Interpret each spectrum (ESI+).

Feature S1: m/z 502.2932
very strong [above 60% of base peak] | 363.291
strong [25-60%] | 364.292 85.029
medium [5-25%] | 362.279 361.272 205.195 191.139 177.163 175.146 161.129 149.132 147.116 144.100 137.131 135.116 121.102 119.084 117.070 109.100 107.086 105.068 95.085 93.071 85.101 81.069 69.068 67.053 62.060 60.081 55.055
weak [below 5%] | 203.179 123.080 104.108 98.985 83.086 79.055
Losses from the precursor: C2H8NO4P to 361.272. By mass alone: 149.132 C11H17+, 147.116 C11H15+, 137.131 C10H17+, 135.116 C10H15+, 121.102 C9H13+, 117.070 C9H9+, 107.086 C8H11+, 95.085 C7H11+, 85.101 C6H13+, 85.029 C4H5O2+, 81.069 C6H9+, 62.060 C2H8NO+, 60.081 C3H10N+, 55.055 C4H7+. Ranked ion formulas (unconfirmed): C23H46NNaO7P+ (85% of fragment height). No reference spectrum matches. RT 16.4 min.

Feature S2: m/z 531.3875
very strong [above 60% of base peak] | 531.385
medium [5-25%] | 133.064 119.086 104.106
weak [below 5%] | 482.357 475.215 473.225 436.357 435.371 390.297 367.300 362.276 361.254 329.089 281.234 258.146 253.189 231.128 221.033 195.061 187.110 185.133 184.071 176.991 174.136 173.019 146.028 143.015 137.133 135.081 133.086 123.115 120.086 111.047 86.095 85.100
By mass alone: 137.133 C10H17+, 119.086 C9H11+, 104.106 C5H14NO+. Formula: undetermined. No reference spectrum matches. RT 16.4 min.

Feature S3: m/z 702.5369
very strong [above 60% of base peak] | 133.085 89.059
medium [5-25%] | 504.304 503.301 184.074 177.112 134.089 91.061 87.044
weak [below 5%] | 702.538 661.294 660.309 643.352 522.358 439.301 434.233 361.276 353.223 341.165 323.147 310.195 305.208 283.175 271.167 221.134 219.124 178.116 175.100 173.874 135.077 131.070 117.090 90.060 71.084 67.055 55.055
Ion C35H76NO12+, likely [M+NH4]+ of C35H72O12; structure open. Class: Organooxygen compounds. (p = 0.82). RT 16.3 min.
Chance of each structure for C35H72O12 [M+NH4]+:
CCCCCCCCCCCCCOCCOCCOCCOCCOCCOCCOCCOCCOCCOCCOCCO (0.46)
CC(C)CCCCCCCCCCOCCOCCOCCOCCOCCOCCOCCOCCOCCOCCOCCO (0.04)
not listed (0.50)
Peak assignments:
87.044 C4H7O2+
89.059 C4H9O2+
133.085 C6H13O3+
177.112 C8H17O4+
184.074 C9H12O4+•
702.538 C35H76NO12+ precursor

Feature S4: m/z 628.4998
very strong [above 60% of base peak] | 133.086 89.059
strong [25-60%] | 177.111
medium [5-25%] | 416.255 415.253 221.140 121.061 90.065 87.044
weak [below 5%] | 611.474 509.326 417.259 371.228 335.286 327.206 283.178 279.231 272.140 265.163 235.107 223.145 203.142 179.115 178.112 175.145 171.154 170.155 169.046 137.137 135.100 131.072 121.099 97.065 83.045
[M+NH4]+ of C32H66O10; a weak lead is CCCCCCCCCCCCCCOCCOCCOCCOCCOCCOCCOCCOCCOCCO or something close to it. This scan alone may not settle the call. (p = 0.60). RT 17.0 min.
Chance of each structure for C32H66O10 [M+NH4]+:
CCCCCCCCCCCCCCOCCOCCOCCOCCOCCOCCOCCOCCOCCO (0.60)
not listed (0.40)
Peak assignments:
87.044 C4H7O2+
89.059 C4H9O2+
133.086 C6H13O3+
177.111 C8H17O4+
265.163 C12H25O6+
415.253 C18H39O10+

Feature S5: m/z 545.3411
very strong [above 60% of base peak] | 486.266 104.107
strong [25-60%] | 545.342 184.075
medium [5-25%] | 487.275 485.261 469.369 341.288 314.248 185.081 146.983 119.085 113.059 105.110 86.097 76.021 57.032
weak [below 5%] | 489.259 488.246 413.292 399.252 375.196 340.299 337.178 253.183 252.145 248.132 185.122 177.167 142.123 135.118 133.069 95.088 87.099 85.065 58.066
Likely the lipid LPC 18:1 (C26H52NO7P, [M+Na]+). The selected precursor is its M+1 isotope peak. (p = 0.81). RT 16.4 min.

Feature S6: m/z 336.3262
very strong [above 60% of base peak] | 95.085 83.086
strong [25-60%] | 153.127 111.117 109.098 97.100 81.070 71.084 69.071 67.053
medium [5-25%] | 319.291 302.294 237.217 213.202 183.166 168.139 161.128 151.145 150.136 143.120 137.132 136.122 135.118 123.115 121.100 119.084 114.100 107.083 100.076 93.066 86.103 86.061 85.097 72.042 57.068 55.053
Ion formula C22H42NO+; adduct and structure open. (p = 0.97). RT 16.4 min.
Peak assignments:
67.053 C5H7+
81.070 C6H9+
83.086 C6H11+
95.085 C7H11+
97.100 C7H13+
100.076 C5H10NO+
111.117 C8H15+
121.100 C9H13+
135.118 C10H15+
137.132 C10H17+
153.127 C10H17O+
168.139 C10H18NO+

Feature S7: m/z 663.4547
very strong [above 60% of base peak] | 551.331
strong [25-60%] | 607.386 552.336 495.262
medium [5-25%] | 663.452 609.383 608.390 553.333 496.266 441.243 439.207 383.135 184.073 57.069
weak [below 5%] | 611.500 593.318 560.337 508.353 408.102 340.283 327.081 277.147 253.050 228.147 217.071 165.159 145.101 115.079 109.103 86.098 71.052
[M+H]+ of C42H63O4P; probably Tris(2,4-di-tert-butylphenyl)phosphate, CC(C)(C)c1ccc(OP(=O)(Oc2ccc(C(C)(C)C)cc2C(C)(C)C)Oc2ccc(C(C)(C)C)cc2C(C)(C)C)c(C(C)(C)C)c1 or a near isomer. Class: Organic phosphoric acids and derivatives. (p = 0.72). RT 16.8 min.
Chance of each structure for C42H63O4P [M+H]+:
Tris(2,4-di-tert-butylphenyl)phosphate, CC(C)(C)c1ccc(OP(=O)(Oc2ccc(C(C)(C)C)cc2C(C)(C)C)Oc2ccc(C(C)(C)C)cc2C(C)(C)C)c(C(C)(C)C)c1 (0.40)
not listed (0.60)
Peak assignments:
57.069 C4H9+
495.262 C30H40O4P+
551.331 C34H48O4P+
663.452 C42H64O4P+ precursor

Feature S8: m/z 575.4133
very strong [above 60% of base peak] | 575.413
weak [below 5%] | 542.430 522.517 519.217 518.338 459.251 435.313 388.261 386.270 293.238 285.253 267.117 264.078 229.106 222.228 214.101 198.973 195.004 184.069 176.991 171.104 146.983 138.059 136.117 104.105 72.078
Ion formula C29H60NaO9+; adduct and structure open. This ion alone may not settle the call. RT 16.4 min.

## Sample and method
Species named by the depositors: Homo sapiens
MS platform: 6545 Q-TOF LC/MS
Project: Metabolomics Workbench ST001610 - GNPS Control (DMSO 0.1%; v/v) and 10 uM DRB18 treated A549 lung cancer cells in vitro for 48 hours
